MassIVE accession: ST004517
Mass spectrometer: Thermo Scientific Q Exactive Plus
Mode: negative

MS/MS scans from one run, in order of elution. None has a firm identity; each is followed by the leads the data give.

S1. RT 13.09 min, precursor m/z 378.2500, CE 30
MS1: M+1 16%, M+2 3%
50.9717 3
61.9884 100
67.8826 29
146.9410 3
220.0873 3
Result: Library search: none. Tentative formulas, best first: C18H36NO7- (score 0.58, explains 48%).

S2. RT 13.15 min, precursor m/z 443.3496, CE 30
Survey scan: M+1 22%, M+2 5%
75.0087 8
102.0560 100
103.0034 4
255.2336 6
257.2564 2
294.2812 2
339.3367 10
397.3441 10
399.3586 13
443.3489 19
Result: Ion formula probably C24H47N2O5-. Another ion of the same compound would help confirm this.
Peaks:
- 443.3489 C24H47N2O5- precursor
- 399.3586 C23H47N2O3-
- 397.3441 C23H45N2O3-
- 255.2336 C16H31O2-
- 102.0560 C4H8NO2-
- 75.0087 C2H3O3-

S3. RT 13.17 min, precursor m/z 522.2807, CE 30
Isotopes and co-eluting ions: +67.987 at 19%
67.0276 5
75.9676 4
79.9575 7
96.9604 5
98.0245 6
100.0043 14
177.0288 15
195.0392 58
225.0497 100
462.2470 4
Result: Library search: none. No formula scored well.

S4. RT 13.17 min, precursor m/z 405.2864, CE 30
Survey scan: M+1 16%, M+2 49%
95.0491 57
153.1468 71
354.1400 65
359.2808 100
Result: Ion formula probably C21H41O7-.

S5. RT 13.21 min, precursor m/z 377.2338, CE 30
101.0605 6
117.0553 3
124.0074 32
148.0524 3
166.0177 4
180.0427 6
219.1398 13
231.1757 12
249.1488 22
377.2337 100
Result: Ion formula probably C22H33O5-.
Peaks:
- 377.2337 C22H33O5- precursor
- 249.1488 C15H21O3-
- 231.1757 C16H23O-
- 219.1398 C14H19O2-
- 180.0427 C9H8O4-•
- 148.0524 C9H8O2-•
- 117.0553 C5H9O3-
- 101.0605 C5H9O2-

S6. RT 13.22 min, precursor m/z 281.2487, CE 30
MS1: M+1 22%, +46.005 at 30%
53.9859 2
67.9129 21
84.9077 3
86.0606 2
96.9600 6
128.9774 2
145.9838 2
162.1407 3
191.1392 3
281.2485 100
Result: Ion formula probably C18H33O2-.

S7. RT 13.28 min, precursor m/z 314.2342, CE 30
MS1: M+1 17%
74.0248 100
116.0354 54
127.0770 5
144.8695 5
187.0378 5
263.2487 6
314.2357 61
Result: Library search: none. Tentative formulas, best first: C17H32NO4- (score 0.88, explains 66%). If right, neutral C17H33NO4, [M-H]-. Assuming C17H32NO4-: peaks explained: 127.0770 C7H11O2-, 116.0354 C4H6NO3-, 74.0248 C2H4NO2-.

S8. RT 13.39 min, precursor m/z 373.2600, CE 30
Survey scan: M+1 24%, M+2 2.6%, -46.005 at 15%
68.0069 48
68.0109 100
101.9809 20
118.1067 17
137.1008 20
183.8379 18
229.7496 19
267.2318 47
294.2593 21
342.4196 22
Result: Ion formula probably C20H37O6-. Much of the strong signal is not assigned to this ion.

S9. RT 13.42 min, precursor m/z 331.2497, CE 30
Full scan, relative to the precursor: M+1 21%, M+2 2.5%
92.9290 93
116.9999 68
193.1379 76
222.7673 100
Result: Ion formula probably C18H35O5-. Another ion of the same compound would help confirm this. Much of the strong signal is not assigned to this ion.

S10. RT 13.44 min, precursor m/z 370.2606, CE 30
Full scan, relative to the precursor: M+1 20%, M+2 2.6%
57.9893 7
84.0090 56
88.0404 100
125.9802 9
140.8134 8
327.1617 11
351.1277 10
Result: Ion formula probably C20H36NO5-.
Candidates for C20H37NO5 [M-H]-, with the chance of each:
- CC(NC(=O)CCCCCCCCCCCCCCCC(=O)O)C(=O)O (in silico): 9%
- not listed: 91%
Peaks:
- 88.0404 C3H6NO2-
- 84.0090 C3H2NO2-

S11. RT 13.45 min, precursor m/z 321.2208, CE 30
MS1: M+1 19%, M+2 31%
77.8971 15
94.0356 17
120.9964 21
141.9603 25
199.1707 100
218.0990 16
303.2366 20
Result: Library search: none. Tentative formulas, best first: C16H34O4P- (score 0.17, explains 28%); C17H34ClO3- (score 0.08, explains 28%).

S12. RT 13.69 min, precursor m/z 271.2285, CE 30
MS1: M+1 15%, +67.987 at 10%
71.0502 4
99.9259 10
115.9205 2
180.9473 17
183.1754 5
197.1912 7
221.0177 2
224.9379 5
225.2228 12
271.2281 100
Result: Ion formula C16H31O3-; adduct and structure open.

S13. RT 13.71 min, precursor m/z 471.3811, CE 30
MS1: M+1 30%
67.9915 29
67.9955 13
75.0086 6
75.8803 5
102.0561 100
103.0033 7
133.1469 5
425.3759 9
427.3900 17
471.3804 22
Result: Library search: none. Tentative formulas, best first: C26H51N2O5- (score 0.90, explains 63%). Assuming C26H51N2O5-: fragment formulas: 427.3900 C25H51N2O3-, 425.3759 C25H49N2O3-, 103.0033 C3H3O4-, 102.0561 C4H8NO2-, 75.0086 C2H3O3-. Neutral losses: CO2 to 427.3900.

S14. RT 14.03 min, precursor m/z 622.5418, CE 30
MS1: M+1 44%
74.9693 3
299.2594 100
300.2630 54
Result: Likely the lipid Cer 36:2;O2 (C36H69NO3, [M+CH3COO]-).
Peaks:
- 299.2594 C18H35O3-

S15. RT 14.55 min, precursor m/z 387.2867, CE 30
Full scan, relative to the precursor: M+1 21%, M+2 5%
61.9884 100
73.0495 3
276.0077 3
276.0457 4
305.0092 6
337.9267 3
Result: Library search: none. Tentative formulas, best first: C20H39N2O5- (score 0.49, explains 51%).
